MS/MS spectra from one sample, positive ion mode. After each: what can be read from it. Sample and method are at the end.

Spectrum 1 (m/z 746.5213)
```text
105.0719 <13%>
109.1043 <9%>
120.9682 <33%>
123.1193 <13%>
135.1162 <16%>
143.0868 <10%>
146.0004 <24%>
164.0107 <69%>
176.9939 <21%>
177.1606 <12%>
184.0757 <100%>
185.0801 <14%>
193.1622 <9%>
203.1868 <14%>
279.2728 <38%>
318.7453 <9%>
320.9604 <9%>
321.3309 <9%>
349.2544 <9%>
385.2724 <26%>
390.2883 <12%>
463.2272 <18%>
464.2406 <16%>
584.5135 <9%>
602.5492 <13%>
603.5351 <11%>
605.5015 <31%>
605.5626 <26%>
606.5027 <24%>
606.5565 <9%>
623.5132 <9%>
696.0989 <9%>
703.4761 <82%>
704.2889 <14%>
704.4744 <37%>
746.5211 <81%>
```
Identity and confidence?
Precursor loses C3H6 to 704.4744, C2H8NO4P to 605.5015. No confident formula. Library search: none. Elutes at 545 s.

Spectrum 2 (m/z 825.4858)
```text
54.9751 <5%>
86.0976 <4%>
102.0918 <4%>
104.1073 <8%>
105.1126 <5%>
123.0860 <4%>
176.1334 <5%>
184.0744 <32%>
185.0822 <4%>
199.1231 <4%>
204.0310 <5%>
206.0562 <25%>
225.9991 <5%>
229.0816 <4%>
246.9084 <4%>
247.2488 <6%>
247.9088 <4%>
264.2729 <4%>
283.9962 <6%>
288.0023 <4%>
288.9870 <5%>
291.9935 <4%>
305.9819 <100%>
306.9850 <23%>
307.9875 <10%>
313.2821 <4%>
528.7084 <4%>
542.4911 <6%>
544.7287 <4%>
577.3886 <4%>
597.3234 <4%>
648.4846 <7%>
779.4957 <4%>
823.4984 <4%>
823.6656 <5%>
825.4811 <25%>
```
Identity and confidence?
By mass alone: 105.1126 C3H13N4+, 104.1073 C5H14NO+. No confident formula. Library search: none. Elutes at 517 s.

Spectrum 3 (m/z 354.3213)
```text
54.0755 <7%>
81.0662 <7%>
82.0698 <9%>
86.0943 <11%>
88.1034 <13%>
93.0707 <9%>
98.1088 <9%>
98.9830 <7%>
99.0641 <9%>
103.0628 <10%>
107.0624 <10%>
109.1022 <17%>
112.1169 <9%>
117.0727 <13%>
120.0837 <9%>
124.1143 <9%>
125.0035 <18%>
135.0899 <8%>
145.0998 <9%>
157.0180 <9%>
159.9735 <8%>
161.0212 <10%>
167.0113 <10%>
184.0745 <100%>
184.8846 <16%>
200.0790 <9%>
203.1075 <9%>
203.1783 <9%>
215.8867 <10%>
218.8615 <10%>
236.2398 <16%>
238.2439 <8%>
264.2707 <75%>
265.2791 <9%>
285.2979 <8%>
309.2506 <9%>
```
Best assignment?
By mass alone: 109.1022 C8H13+, 93.0707 C7H9+. No confident formula. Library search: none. Elutes at 527 s.

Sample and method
Organism or sample type: Homo sapiens
MS platform: maXis
Study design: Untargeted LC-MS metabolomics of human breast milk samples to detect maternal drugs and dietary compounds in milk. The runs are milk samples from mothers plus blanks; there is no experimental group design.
Material: breast milk
Method: RPLC positive mode, maXis impact HD
Study: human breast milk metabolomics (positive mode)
